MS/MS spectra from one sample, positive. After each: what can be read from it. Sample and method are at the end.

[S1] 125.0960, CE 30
#1 125.0965 Th, 100 = C8H13O+ (precursor)
#2 84.9604 Th, 43
#3 69.0342 Th, 41 = C4H5O+ (loss of C4H8)
#4 107.0857 Th, 17 = C8H11+ (loss of H2O)
#5 111.0233 Th, 6
#6 97.0655 Th, 4 = C6H9O+ (loss of C2H4)
#7 83.0503 Th, 4 = C5H7O+ (loss of C3H6)
Best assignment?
Likely formula C8H12O ([M+H]+, ion C8H13O+). Estimated probability 0.87. Retention time: 587 s.
Structure candidates for C8H12O [M+H]+, most likely first: 12% 2-methylhepta-2,5-dien-4-one, CC=CC(=O)C=C(C)C; 6% 3,5-Dimethyl-2-cyclohexen-1-one, CC1=CC(=O)CC(C)C1; 82% none of these

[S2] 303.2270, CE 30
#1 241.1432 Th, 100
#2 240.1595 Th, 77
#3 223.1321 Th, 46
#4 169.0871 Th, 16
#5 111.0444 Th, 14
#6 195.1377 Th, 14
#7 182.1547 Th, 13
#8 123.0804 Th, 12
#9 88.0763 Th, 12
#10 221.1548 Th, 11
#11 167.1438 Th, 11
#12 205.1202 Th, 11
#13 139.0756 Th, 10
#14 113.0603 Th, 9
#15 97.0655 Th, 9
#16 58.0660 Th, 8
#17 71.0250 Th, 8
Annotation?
Fragments with one fitting formula: 167.1438 C11H19O+, 113.0603 C6H9O2+, 97.0655 C6H9O+, 88.0763 C4H10NO+. Retention time: 587 s.

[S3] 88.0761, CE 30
#1 88.0763 Th, 100 = C4H10NO+ (precursor)
#2 70.0657 Th, 27 = C4H8N+ (loss of H2O)
#3 72.9989 Th, 3
#4 69.0708 Th, 2
#5 56.0502 Th, 1
#6 60.0818 Th, 1
#7 68.0504 Th, 1
What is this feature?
Composition C4H10NO+; not identified further. Estimated probability 0.92. Retention time: 588 s.
Structure candidates, most likely first: 28% Diethanolamine, OCCNCCO as [M+H-H2O]+; 5% 1,2-dimethylaziridin-2-ol, CN1CC1(C)O as [M+H]+; 4% 2-(1-Aziridinyl)ethanol, OCCN1CC1 as [M+H]+; 63% none of these

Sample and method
Organism or sample type: Homo sapiens
Mass spectrometer: Agilent 6545 QTOF
Preparation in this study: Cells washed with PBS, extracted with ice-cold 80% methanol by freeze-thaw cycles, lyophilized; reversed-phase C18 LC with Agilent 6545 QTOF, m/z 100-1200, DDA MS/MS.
Sample metadata: strain: MDA-MB-231; material: breast cancer cells; extract: 80% methanol; genotype: KDM2B knockdown (shKDM2B); chromatography: Reversed phase; Agilent InfityLab Poroshell 120 SB-C18 (100 x 2.1mm, 2.7um)
Data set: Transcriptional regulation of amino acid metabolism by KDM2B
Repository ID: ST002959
